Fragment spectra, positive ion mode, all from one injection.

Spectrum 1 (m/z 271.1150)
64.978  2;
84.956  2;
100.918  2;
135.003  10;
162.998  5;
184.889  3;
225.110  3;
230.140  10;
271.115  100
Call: Likely inorganic or metal-containing ion. This scan alone may not settle the call. Retention 7.8 min.

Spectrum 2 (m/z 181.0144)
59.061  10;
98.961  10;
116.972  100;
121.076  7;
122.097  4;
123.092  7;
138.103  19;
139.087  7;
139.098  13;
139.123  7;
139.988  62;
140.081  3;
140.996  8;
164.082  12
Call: Likely nickel adduct ion: NiC6H9N3+. Retention 7.9 min.

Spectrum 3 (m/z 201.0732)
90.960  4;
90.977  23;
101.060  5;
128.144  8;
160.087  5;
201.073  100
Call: Best ion formula, uncertain: C7H14NaO5+. This scan alone may not settle the call. Retention 7.9 min.

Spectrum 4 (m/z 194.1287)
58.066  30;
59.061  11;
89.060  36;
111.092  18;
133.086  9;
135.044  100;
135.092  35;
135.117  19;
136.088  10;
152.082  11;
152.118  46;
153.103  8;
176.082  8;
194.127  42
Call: Best ion formula, uncertain: C10H16N3O+. This scan alone may not settle the call. Retention 7.9 min.
Fragment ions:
  58.066 C3H8N+
  59.061 C2H7N2+
  111.092 C6H11N2+ (loss of C4H5NO)
  135.092 C8H11N2+ (loss of C2H5NO)
  136.088 C7H10N3+ (loss of C3H6O)
  152.082 C7H10N3O+ (loss of C3H6)
  152.118 C8H14N3+ (loss of C2H2O)
  153.103 C8H13N2O+ (loss of C2H3N)
  194.127 precursor

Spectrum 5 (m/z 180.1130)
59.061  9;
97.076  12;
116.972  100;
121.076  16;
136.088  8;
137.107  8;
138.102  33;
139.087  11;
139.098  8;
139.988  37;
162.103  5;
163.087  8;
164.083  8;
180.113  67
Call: Ion C9H14N3O+, likely [M+H]+ of C9H13N3O; structure open. Retention 7.9 min.

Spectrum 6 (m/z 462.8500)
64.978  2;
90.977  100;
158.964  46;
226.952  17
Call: Likely salt cluster ion: C4H8O10Cl2Na6K+. Retention 7.9 min.

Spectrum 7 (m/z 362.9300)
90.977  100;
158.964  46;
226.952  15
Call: Likely salt cluster ion: C2H9O10SNa6+. Retention 7.9 min.

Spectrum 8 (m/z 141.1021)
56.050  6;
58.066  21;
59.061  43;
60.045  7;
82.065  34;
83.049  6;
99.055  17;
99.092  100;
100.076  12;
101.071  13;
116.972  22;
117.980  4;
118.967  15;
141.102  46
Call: Ion C7H13N2O+, likely [M+H]+ of C7H12N2O; structure open. Retention 7.9 min.
Fragment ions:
  56.050 C3H6N+ (loss of C4H7NO)
  58.066 C3H8N+ (loss of C4H5NO)
  59.061 C2H7N2+ (loss of C5H6O)
  60.045 C2H6NO+ (loss of C5H7N)
  82.065 C5H8N+ (loss of C2H5NO)
  83.049 C5H7O+ (loss of C2H6N2)
  99.055 C4H7N2O+ (loss of C3H6)
  99.092 C5H11N2+ (loss of C2H2O)
  100.076 C5H10NO+ (loss of C2H3N)
  101.071 C4H9N2O+ (loss of C3H4)
  141.102 precursor

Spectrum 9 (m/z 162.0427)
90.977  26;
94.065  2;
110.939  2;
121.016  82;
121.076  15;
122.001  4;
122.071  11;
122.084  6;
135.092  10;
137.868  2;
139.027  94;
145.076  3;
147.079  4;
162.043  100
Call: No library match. No confident formula. Retention 8.0 min.

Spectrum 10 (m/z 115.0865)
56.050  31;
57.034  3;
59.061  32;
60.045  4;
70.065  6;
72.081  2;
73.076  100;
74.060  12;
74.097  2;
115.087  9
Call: Ion C5H11N2O+, likely [M+H]+ of C5H10N2O; structure open. Retention 8.0 min.
Fragment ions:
  56.050 C3H6N+ (loss of C2H5NO)
  59.061 C2H7N2+ (loss of C3H4O)
  70.065 C4H8N+ (loss of CH3NO)
  73.076 C3H9N2+ (loss of C2H2O)
  74.060 C3H8NO+ (loss of C2H3N)
  115.087 precursor
Ranked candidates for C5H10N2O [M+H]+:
  N-(1-aminopropylidene)acetamide, CCC(N)=NC(C)=O (0.10)
  N-ethanimidoyl-N-methylacetamide, CC(=N)N(C)C(C)=O (0.05)
  none of these (0.85)

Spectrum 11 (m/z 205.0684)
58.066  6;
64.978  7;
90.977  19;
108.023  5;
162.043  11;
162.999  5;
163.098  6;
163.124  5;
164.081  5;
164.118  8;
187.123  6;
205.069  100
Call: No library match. No confident formula. Low-mass fragments fit 58.066 C3H8N+. Retention 8.0 min.

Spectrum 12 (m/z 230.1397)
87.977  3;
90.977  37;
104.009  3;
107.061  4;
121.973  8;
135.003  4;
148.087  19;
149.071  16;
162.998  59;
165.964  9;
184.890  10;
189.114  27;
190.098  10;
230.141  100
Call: Best ion formula, uncertain: C12H16N5+. This scan alone may not settle the call. Retention 8.0 min.

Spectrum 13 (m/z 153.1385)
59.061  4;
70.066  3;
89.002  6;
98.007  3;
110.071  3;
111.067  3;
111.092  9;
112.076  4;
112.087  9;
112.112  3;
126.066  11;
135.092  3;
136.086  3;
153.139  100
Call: Best ion formula, uncertain: C9H17N2+. Retention 8.0 min.

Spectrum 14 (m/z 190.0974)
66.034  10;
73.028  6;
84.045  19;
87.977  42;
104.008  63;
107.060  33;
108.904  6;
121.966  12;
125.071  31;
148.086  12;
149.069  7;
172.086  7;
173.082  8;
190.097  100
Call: Best ion formula, uncertain: C10H12N3O+. Retention 8.0 min.

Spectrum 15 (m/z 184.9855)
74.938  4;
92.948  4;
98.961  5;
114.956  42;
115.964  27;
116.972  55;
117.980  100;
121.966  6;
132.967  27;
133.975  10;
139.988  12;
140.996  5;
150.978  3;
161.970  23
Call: Likely inorganic or metal-containing ion. Retention 8.0 min.

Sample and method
Source given for the study: environmental samples
Acquired on: Q Exactive
Preparation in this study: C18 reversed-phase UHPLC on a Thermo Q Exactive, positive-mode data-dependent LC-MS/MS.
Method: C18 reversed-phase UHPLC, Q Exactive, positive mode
Dataset: EMP 500 Metabolomics
